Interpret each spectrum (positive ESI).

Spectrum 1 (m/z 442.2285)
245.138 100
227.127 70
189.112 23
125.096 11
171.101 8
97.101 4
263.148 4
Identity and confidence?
A weak lead: MGMG 9:1;O2, C18H32O11, [M+NH4]+. (p = 0.78). Observed at 246 s.
Assigned peaks: m/z 97.101 C7H13+; m/z 125.096 C8H13O+; m/z 171.101 C9H15O3+; m/z 189.112 C9H17O4+; m/z 227.127 C12H19O4+; m/z 245.138 C12H21O5+

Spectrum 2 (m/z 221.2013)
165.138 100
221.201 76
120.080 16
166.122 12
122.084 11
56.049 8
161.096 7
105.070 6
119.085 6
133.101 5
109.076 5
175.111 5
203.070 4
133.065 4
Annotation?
C14H25N2+; most likely C14H24N2 as [M+H]+. No structure assigned. (p = 0.88). Observed at 259 s.
Assigned peaks: m/z 56.049 C3H6N+; m/z 105.070 C8H9+; m/z 109.076 C6H9N2+; m/z 119.085 C9H11+; m/z 120.080 C8H10N+; m/z 122.084 C7H10N2+•; m/z 133.101 C10H13+ (C4H12N2 lost); m/z 165.138 C10H17N2+ (C4H8 lost); m/z 221.201 precursor

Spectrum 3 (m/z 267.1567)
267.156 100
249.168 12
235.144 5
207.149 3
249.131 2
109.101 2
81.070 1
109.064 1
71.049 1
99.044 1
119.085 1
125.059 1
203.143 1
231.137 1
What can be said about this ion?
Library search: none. No formula scored well. Small ions: 125.059 C7H9O2+, 109.101 C8H13+, 109.064 C7H9O+, 99.044 C5H7O2+, 81.070 C6H9+, 71.049 C4H7O+. Observed at 242 s.

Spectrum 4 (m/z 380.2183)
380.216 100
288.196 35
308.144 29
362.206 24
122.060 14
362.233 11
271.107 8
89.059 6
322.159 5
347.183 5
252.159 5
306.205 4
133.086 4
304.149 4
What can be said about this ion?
Tentative composition C19H30N3O5+. (p = 0.51). Observed at 269 s.
Assigned peaks: m/z 122.060 C7H8NO+; m/z 252.159 C14H22NO3+; m/z 288.196 C18H26NO2+ (CH4N2O3 lost); m/z 306.205 C18H28NO3+ (CH2N2O2 lost); m/z 347.183 C18H25N3O4+•; m/z 362.206 C19H28N3O4+ (H2O lost); m/z 380.216 precursor

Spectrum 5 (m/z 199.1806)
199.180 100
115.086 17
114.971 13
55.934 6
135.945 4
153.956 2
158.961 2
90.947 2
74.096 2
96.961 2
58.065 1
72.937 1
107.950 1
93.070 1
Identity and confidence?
Tentative composition C11H23N2O+. The call may need more than this one scan. Observed at 255 s.

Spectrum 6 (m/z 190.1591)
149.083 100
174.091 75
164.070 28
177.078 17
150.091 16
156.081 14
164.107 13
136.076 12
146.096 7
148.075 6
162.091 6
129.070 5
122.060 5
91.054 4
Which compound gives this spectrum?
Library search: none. No formula scored well. Small ions: 146.096 C10H12N+. Observed at 244 s.

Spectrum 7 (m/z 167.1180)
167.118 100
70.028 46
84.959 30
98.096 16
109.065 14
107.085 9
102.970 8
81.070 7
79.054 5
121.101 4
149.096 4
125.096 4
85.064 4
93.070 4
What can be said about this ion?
C9H15N2O+; most likely C9H14N2O as [M+H]+. No structure assigned. (p = 0.83). Observed at 247 s.
Assigned peaks: m/z 70.028 C3H4NO+ (C6H11N lost); m/z 79.054 C6H7+ (C3H8N2O lost); m/z 81.070 C6H9+ (C3H6N2O lost); m/z 85.064 C5H9O+ (C4H6N2 lost); m/z 93.070 C7H9+ (C2H6N2O lost); m/z 98.096 C6H12N+ (C3H3NO lost); m/z 107.085 C8H11+ (CH4N2O lost); m/z 109.065 C7H9O+ (C2H6N2 lost); m/z 125.096 C8H13O+ (CH2N2 lost); m/z 167.118 precursor

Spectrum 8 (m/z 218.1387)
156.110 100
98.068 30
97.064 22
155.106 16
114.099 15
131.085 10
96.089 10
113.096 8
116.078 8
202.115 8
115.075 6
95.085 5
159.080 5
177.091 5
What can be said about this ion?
C10H20NO4+; most likely C10H16O4 as [M+NH4]+. No structure assigned. Much of the strong signal is not assigned to this ion. Observed at 258 s.

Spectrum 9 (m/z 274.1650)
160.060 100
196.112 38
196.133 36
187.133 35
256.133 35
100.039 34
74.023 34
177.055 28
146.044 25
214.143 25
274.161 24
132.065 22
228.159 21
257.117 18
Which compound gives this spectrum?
C13H24NO5+; most likely C13H23NO5 as [M+H]+. No structure assigned. (p = 0.85). Observed at 256 s.
Assigned peaks: m/z 74.023 C2H4NO2+; m/z 100.039 C4H6NO2+; m/z 132.065 C5H10NO3+; m/z 146.044 C5H8NO4+; m/z 160.060 C6H10NO4+; m/z 187.133 C10H19O3+ (C3H5NO2 lost); m/z 196.133 C11H18NO2+ (C2H6O3 lost); m/z 214.143 C11H20NO3+ (C2H4O2 lost); m/z 228.159 C12H22NO3+ (CH2O2 lost); m/z 274.161 precursor

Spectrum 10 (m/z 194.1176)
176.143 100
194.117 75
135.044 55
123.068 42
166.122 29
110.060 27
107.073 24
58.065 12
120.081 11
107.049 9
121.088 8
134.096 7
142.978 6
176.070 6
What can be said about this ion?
C11H16NO2+; most likely C11H15NO2 as [M+H]+. No structure assigned. (p = 0.83). Observed at 238 s.
Assigned peaks: m/z 58.065 C3H8N+; m/z 107.049 C7H7O+ (C4H9NO lost); m/z 107.073 C7H9N+•; m/z 110.060 C6H8NO+ (C5H8O lost); m/z 120.081 C8H10N+ (C3H6O2 lost); m/z 123.068 C7H9NO+•; m/z 134.096 C9H12N+ (C2H4O2 lost); m/z 135.044 C8H7O2+ (C3H9N lost); m/z 166.122 C10H16NO+ (CO lost); m/z 194.117 precursor

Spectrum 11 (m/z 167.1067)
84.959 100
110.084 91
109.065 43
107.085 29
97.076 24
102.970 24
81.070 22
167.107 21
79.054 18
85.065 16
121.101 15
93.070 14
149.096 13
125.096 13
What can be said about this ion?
C10H15O2+; most likely C10H14O2 as [M+H]+. No structure assigned. Observed at 249 s.

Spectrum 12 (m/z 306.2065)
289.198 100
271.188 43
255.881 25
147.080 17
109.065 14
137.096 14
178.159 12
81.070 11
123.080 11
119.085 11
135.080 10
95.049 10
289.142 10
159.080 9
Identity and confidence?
C18H28NO3+; most likely C18H24O3 as [M+NH4]+. No structure assigned. Much of the strong signal is not assigned to this ion. Observed at 267 s.

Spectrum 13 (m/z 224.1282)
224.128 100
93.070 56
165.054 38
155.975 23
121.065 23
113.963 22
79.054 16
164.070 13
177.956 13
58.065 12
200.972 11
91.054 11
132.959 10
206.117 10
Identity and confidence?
Tentative composition C12H18NO3+. (p = 0.81). Observed at 239 s.
Assigned peaks: m/z 58.065 C3H8N+; m/z 79.054 C6H7+; m/z 91.054 C7H7+; m/z 93.070 C7H9+; m/z 121.065 C8H9O+; m/z 164.070 C9H10NO2+ (C3H8O lost); m/z 165.054 C9H9O3+ (C3H9N lost); m/z 206.117 C12H16NO2+ (H2O lost); m/z 224.128 precursor

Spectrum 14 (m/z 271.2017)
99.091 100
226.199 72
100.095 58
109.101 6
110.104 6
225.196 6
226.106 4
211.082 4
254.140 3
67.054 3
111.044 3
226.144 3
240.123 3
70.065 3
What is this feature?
Tentative composition C14H27N2O3+. Much of the strong signal is not assigned to this ion. Observed at 238 s.

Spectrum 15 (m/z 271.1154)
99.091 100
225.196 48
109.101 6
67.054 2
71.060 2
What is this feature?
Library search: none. No formula scored well. Small ions: 109.101 C8H13+, 99.091 C5H11N2+. Observed at 236 s.

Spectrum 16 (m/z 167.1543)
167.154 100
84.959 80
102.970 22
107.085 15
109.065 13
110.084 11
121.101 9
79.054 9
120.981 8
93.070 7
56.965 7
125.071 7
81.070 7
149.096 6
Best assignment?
Tentative composition C10H19N2+. The call may need more than this one scan. Observed at 251 s.

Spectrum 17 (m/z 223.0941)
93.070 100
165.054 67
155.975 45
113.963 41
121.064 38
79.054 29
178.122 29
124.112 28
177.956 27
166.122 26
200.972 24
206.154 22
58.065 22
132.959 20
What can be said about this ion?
Tentative composition C10H16NaO4+. Much of the strong signal is not assigned to this ion. Observed at 258 s.

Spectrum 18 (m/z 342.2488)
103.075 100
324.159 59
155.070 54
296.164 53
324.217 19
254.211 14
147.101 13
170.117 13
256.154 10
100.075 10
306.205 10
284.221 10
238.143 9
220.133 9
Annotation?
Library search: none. No formula scored well. Small ions: 103.075 C5H11O2+, 100.075 C5H10NO+. Observed at 269 s.

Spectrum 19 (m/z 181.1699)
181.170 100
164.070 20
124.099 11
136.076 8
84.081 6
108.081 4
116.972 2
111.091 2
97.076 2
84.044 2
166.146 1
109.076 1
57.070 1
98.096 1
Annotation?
Tentative composition C11H21N2+. Observed at 260 s.

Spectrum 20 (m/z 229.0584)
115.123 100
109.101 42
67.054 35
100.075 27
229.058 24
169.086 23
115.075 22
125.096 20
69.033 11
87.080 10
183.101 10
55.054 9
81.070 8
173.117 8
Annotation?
Composition C10H10N2NaO3+; not identified further. Another ion of the same compound would help confirm this. Much of the strong signal is not assigned to this ion. Observed at 254 s.

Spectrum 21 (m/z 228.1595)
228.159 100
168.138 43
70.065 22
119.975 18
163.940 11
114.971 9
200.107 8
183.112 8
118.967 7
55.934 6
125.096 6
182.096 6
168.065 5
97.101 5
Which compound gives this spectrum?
Tentative composition C12H22NO3+. Observed at 240 s.

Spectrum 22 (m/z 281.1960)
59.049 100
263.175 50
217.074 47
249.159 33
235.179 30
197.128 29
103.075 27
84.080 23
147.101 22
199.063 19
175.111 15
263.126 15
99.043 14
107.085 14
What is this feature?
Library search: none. No formula scored well. Small ions: 147.101 C7H15O3+, 103.075 C5H11O2+, 84.080 C5H10N+, 59.049 C3H7O+. Often a marker: 84.080 (lysine or pipecolate immonium); isomers are possible. Observed at 256 s.

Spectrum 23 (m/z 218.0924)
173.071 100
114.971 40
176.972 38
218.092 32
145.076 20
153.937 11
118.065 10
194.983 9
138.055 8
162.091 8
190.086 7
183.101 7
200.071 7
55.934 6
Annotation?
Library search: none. No formula scored well. Precursor loses CH3NO to 173.071. Small ions: 145.076 C9H9N2+, 138.055 C7H8NO2+, 118.065 C8H8N+. Observed at 252 s.

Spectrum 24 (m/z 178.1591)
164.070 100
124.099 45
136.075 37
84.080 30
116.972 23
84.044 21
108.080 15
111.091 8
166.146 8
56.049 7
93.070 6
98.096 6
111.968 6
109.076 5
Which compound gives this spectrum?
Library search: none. No formula scored well. Small ions: 108.080 C7H10N+, 98.096 C6H12N+, 93.070 C7H9+, 84.080 C5H10N+, 56.049 C3H6N+. Often a marker: 84.080 (lysine or pipecolate immonium); isomers are possible. Observed at 259 s.

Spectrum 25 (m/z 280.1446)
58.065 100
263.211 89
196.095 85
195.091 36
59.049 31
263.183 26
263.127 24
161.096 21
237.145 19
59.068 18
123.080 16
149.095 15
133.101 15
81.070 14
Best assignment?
Composition C17H18N3O+; not identified further. This scan alone may not settle the call. Observed at 263 s.

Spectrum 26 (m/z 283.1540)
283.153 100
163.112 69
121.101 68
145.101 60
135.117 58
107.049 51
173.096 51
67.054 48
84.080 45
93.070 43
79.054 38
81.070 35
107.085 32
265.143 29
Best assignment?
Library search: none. No formula scored well. Precursor loses H2O to 265.143, C6H10O5 to 121.101. Small ions: 163.112 C11H15O+, 145.101 C11H13+, 135.117 C10H15+, 121.101 C9H13+, 107.085 C8H11+, 107.049 C7H7O+, 93.070 C7H9+, 84.080 C5H10N+, 81.070 C6H9+, 79.054 C6H7+, 67.054 C5H7+. Often a marker: 84.080 (lysine or pipecolate immonium); isomers are possible. Observed at 251 s.

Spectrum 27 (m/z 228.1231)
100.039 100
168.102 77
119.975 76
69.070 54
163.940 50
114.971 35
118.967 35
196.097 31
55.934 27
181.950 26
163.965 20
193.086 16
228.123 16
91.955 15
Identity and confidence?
Tentative composition C11H18NO4+. (p = 0.89). Observed at 264 s.
Assigned peaks: m/z 69.070 C5H9+; m/z 100.039 C4H6NO2+; m/z 168.102 C9H14NO2+ (C2H4O2 lost); m/z 193.086 C11H13O3+ (H2O + NH3 lost); m/z 196.097 C10H14NO3+ (CH4O lost); m/z 228.123 precursor

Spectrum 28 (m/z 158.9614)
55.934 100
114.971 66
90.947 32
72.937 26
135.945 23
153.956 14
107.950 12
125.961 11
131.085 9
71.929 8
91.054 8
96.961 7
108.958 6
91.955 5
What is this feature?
Reads as inorganic or metal-containing ion. (p = 0.80). Observed at 252 s.

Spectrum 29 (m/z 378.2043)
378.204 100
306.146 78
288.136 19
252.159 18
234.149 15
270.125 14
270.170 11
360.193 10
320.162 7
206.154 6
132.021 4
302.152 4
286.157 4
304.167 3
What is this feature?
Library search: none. Tentative formulas, best first: C17H33NO6P+ (score 0.67, explains 88%). If right, neutral C17H32NO6P, [M+H]+. Assuming C17H33NO6P+: fragments: 360.193 C17H31NO5P+, 320.162 C14H27NO5P+, 306.146 C13H25NO5P+, 304.167 C14H27NO4P+, 302.152 C14H25NO4P+, 288.136 C13H23NO4P+, 286.157 C14H25NO3P+, 252.159 C14H22NO3+, 234.149 C14H20NO2+, 206.154 C13H20NO+. Precursor loses H2O to 360.193. Observed at 259 s.

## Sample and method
Mass spectrometer: Orbitrap Fusion Lumos
Method: positive mode, MS2, Orbitrap Fusion Lumos
Material: algal extract
Data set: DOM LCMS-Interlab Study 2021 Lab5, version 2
